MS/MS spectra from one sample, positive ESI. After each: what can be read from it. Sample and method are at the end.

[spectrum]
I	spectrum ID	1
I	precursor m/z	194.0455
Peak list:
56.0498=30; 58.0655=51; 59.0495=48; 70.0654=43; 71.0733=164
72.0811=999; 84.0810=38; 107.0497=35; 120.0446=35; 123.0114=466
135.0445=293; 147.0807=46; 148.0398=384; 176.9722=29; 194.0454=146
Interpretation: Composition C9H8NO4+; not identified further. The spectrum may be mixed. RT = 465 s Collision energy 40.

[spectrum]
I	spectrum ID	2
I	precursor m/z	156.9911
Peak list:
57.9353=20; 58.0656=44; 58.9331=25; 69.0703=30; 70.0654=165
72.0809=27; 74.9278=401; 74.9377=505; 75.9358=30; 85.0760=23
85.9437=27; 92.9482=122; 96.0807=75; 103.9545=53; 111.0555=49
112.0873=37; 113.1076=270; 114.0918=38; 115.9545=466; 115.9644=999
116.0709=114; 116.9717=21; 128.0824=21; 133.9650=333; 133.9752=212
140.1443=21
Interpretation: Likely inorganic or metal-containing ion. The spectrum may be mixed. RT = 464 s Collision energy 40.

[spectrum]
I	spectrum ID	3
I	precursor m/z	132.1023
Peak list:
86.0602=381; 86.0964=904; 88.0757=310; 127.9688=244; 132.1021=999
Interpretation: Ion C6H14NO2+, likely [M+H]+ of C6H13NO2; structure open. Likely class: Carboxylic acids and derivatives. RT = 464 s Collision energy 40.
Ranked candidates for C6H13NO2 [M+H]+: Isoleucine, CCC(C)C(N)C(=O)O (0.11); something else (0.89)
Fragment ions: 86.0602 C4H8NO+ (C2H6O lost); 86.0964 C5H12N+ (CH2O2 lost); 88.0757 C4H10NO+ (C2H4O lost); 132.1021 precursor

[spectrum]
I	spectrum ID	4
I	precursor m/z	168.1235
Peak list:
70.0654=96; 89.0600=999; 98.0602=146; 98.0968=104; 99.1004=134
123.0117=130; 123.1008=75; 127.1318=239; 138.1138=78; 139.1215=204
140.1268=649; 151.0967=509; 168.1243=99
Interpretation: Best ion formula, uncertain: C6H18NO4+. The spectrum may be mixed. RT = 468 s Collision energy 40.
Ranked candidates for C6H14O4 [M+NH4]+: Triethylene glycol, OCCOCCOCCO (0.30); something else (0.70)
Fragment ions: 70.0654 C4H8N+ (C2H10O4 lost); 89.0600 C4H9O2+ (C2H9NO2 lost); 98.0602 C5H8NO+ (CH10O3 lost); 151.0967 C6H15O4+ (NH3 lost); 168.1243 precursor

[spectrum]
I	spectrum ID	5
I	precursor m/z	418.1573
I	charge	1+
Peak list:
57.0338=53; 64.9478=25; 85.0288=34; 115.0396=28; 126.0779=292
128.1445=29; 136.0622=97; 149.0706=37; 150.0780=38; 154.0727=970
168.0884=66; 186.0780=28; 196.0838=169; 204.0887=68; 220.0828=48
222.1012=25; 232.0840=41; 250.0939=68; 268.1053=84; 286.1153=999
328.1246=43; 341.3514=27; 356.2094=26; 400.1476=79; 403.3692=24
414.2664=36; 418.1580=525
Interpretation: Ion C15H24N5O9+, likely [M+H]+ of C15H23N5O9; structure open. RT = 462 s Collision energy 40.
Fragment ions: 57.0338 C3H5O+; 136.0622 C5H6N5+; 154.0727 C5H8N5O+; 168.0884 C6H10N5O+; 196.0838 C7H10N5O2+; 204.0887 C9H10N5O+; 250.0939 C10H12N5O3+ (C5H12O6 lost); 268.1053 C10H14N5O4+ (C5H10O5 lost); 286.1153 C10H16N5O5+ (C5H8O4 lost); 400.1476 C15H22N5O8+ (H2O lost); 418.1580 precursor

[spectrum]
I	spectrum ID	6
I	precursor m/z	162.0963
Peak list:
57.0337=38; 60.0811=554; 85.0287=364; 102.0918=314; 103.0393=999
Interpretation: Best ion formula, uncertain: C6H13N2O3+. The selected precursor is its M+1 isotope peak. The spectrum may be mixed. RT = 465 s Collision energy 40.

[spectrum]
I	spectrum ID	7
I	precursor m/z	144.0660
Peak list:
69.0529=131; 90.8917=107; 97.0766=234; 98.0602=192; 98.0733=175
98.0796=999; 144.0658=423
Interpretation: Best ion formula, uncertain: C6H10NO3+. This scan alone may not settle the call. RT = 462 s Collision energy 40.

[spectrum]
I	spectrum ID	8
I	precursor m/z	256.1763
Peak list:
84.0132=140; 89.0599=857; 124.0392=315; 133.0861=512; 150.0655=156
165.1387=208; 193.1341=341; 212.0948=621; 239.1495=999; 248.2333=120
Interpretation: Best ion formula, uncertain: C10H26NO6+. RT = 466 s Collision energy 40.
Ranked candidates for C10H22O6 [M+NH4]+: pentaethylene glycol, OCCOCCOCCOCCOCCO (0.34); something else (0.66)
Fragment ions: 89.0599 C4H9O2+ (C6H17NO4 lost); 133.0861 C6H13O3+ (C4H13NO3 lost); 239.1495 C10H23O6+ (NH3 lost)

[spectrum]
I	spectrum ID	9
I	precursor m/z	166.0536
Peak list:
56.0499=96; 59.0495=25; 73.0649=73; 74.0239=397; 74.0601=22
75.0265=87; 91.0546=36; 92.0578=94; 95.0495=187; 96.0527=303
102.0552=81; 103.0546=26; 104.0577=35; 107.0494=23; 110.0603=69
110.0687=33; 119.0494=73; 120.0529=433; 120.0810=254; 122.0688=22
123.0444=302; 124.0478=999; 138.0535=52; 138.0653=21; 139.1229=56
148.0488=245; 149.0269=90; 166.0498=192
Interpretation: Best ion formula, uncertain: C5H12NO3S+. Much of the strong signal is not assigned to this ion. The spectrum may be mixed. RT = 467 s Collision energy 40.

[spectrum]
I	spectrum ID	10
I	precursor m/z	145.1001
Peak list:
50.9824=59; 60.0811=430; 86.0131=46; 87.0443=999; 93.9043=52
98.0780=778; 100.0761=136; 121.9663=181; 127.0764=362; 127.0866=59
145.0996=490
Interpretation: Formula: undetermined. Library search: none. RT = 465 s Collision energy 40.

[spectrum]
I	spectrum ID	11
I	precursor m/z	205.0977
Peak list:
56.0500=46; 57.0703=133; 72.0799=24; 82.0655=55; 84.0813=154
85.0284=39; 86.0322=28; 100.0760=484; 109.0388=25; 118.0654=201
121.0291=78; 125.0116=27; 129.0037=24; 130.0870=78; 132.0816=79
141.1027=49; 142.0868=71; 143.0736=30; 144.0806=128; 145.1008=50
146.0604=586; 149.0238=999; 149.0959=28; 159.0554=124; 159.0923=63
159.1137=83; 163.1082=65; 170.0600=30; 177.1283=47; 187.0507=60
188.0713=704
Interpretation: [M+H]+ of C11H12N2O2; best candidate, uncertain: Tryptophan, NC(Cc1c[nH]c2ccccc12)C(=O)O. Likely class: Indoles and derivatives. RT = 464 s Collision energy 40.
Ranked candidates for C11H12N2O2 [M+H]+: Tryptophan, NC(Cc1c[nH]c2ccccc12)C(=O)O (0.57); 2-(1H-indol-3-ylmethylamino)acetic acid, O=C(O)CNCc1c[nH]c2ccccc12 (0.03); something else (0.40)
Fragment ions: 56.0500 C3H6N+ (C8H7NO2 lost); 57.0703 C4H9+ (C7H4N2O2 lost); 82.0655 C5H8N+ (C6H5NO2 lost); 84.0813 C5H10N+ (C6H3NO2 lost); 100.0760 C5H10NO+ (C6H3NO lost); 118.0654 C8H8N+ (C3H5NO2 lost); 121.0291 C7H5O2+ (C4H8N2 lost); 132.0816 C9H10N+ (C2H3NO2 lost); 144.0806 C10H10N+ (CH3NO2 lost); 146.0604 C9H8NO+ (C2H5NO lost); 159.0554 C9H7N2O+ (C2H6O lost); 159.0923 C10H11N2+ (CH2O2 lost); 188.0713 C11H10NO2+ (NH3 lost)

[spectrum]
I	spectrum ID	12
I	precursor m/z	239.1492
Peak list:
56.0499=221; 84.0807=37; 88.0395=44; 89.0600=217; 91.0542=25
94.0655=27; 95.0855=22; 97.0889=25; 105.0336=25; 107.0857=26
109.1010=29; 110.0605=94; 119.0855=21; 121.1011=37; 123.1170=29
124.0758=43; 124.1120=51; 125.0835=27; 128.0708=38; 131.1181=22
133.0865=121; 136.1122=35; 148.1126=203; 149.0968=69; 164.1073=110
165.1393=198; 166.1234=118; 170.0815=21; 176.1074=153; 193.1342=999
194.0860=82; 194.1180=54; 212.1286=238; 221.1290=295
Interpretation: Low-mass fragments fit 166.1234 C10H16NO+, 165.1393 C10H17N2+, 164.1073 C10H14NO+, 133.0865 C6H13O3+, 124.1120 C8H14N+, 110.0605 C6H8NO+, 89.0600 C4H9O2+, 56.0499 C3H6N+. Often a marker: 89.0600 (polyethylene glycol unit); isomers are possible. Formula: undetermined. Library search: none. The spectrum may be mixed. RT = 464 s Collision energy 40.

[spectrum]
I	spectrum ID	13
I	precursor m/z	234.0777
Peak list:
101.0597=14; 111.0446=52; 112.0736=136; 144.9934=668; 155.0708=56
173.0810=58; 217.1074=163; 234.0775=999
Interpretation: Ion C7H17NNaO4S+, likely [M+Na]+ of C7H17NO4S; structure open. Likely class: Organic sulfonic acids and derivatives. RT = 468 s Collision energy 40.
Ranked candidates for C7H17NO4S [M+Na]+: C[N+](C)(CCO)CCCS(=O)(=O)[O-] (0.35); something else (0.65)
Fragment ions: 111.0446 C6H7O2+ (CH10NNaO2S lost); 112.0736 C4H11NNaO+ (C3H6O3S lost); 144.9934 C3H6NaO3S+ (C4H11NO lost); 234.0775 precursor

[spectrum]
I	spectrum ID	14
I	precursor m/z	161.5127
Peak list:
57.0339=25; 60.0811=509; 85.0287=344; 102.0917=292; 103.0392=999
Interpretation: Formula: undetermined. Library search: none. The spectrum may be mixed. RT = 461 s Collision energy 40.

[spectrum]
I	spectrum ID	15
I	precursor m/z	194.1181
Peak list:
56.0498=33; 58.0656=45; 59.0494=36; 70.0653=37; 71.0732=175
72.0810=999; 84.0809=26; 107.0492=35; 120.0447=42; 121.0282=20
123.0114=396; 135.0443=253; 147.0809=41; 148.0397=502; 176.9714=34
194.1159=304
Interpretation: Low-mass fragments fit 72.0810 C4H10N+. Formula: undetermined. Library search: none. The spectrum may be mixed. RT = 467 s Collision energy 40.

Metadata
Mass spectrometer: Thermo Q Exactive HF-X Orbitrap
Run type: pooled QC
Method: positive ion data-dependent MS/MS
Sample: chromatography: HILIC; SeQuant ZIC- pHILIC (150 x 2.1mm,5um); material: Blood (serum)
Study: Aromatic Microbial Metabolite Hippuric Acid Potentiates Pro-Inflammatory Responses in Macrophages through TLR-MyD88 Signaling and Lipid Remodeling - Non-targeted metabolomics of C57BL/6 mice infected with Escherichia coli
